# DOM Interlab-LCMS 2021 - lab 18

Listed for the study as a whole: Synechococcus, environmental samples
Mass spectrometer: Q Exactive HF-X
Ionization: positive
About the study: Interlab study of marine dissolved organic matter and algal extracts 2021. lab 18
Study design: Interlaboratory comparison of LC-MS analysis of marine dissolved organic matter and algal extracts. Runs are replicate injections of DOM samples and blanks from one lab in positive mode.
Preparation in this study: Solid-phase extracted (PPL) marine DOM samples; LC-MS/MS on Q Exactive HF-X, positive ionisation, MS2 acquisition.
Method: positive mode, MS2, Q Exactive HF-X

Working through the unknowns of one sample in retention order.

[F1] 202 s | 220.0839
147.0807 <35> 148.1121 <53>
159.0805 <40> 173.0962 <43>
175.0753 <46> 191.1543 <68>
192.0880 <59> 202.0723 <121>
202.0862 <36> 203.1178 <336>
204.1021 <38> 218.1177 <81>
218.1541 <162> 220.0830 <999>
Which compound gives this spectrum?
Ion formula probably C9H10N5O2+. This spectrum alone may not be enough to confirm it.

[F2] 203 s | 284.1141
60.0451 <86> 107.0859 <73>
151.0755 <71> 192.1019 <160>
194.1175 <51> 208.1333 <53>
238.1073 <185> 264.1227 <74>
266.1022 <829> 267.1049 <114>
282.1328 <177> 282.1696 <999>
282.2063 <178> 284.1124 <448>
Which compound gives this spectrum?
Ion C13H18NO6+, likely [M+H]+ of C13H17NO6; structure open.

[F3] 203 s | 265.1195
120.0810 <349> [C8H10N+ (loss of C5H7NO4)] 163.1119 <80> [C11H15O+ (loss of C2H2N2O3)]
169.0860 <96> [C9H13O3+ (loss of C4H4N2O)] 192.1019 <97> [C11H14NO2+ (loss of C2H3NO2)]
220.0969 <106> [C12H14NO3+ (loss of CH3NO)] 245.1287 <109>
246.1125 <183> 247.1073 <169> [C13H15N2O3+ (loss of H2O)]
247.1443 <220> 248.0914 <95> [C13H14NO4+ (loss of NH3)]
248.1279 <240> 263.1040 <83>
263.1386 <373> 265.1182 <999> [C13H17N2O4+ (precursor)]
Best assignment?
Ion formula probably C13H17N2O4+. (p = 0.88)

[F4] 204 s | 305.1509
189.0909 <53> [C12H13O2+ (loss of C4H8N2O2)] 259.0946 <51>
260.1270 <53> 261.1245 <59> [C14H17N2O3+ (loss of C2H4O)]
272.1031 <62> 273.1231 <69> [C15H17N2O3+ (loss of CH4O)]
275.1029 <49> [C14H15N2O4+ (loss of C2H6)] 287.1406 <73> [C16H19N2O3+ (loss of H2O)]
288.1212 <73> 289.1187 <99> [C15H17N2O4+ (loss of CH4)]
303.1339 <119> 303.1547 <54>
303.1711 <100> 305.1498 <999> [C16H21N2O4+ (precursor)]
What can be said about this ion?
Ion formula probably C16H21N2O4+. (p = 0.85).
Chance of each structure: 6% Noroxymorphone, O=C1CCC2(O)C3Cc4ccc(O)c5c4C2(CCN3)C1O5 as [M+NH4]+; 6% Tomaymycin, CC=C1CC2C(OC)Nc3cc(O)c(OC)cc3C(=O)N2C1 as [M+H]+; 88% other

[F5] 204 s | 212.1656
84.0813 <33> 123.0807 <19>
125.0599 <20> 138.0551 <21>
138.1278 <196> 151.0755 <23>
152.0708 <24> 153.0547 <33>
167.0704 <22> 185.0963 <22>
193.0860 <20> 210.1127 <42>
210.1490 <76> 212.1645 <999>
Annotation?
Ion C12H22NO2+, likely [M+H]+ of C12H21NO2; structure open.

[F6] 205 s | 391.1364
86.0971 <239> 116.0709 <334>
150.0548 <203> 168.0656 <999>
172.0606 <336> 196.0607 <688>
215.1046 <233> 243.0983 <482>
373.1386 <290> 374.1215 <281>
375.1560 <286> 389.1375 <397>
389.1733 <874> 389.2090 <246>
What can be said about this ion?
Losses from the precursor: C6H8O6 to 215.1046. Fragments with one fitting formula: 116.0709 C5H10NO2+, 86.0971 C5H12N+. Often a marker: 86.0971 (leucine or isoleucine immonium); isomers are possible. Formula: undetermined. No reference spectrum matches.

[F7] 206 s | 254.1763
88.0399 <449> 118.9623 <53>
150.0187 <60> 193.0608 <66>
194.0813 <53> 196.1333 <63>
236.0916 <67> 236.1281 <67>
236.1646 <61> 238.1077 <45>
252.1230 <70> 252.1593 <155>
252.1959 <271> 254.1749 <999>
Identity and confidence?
Ion formula probably C14H24NO3+.

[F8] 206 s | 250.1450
161.0962 <97> [C11H13O+ (loss of C3H7NO2)] 189.0911 <64> [C12H13O2+ (loss of C2H7NO)]
190.0864 <75> [C11H12NO2+ (loss of C3H8O)] 204.1021 <61> [C12H14NO2+ (loss of C2H6O)]
206.1178 <97> [C12H16NO2+ (loss of C2H4O)] 220.0972 <67> [C12H14NO3+ (loss of C2H6)]
231.1131 <62> 232.0968 <84>
232.1333 <64> [C14H18NO2+ (loss of H2O)] 234.0763 <65>
234.1127 <125> [C13H16NO3+ (loss of CH4)] 248.1276 <90>
248.1646 <254> 250.1436 <999> [C14H20NO3+ (precursor)]
What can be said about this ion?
Ion formula probably C14H20NO3+. (p = 0.75)
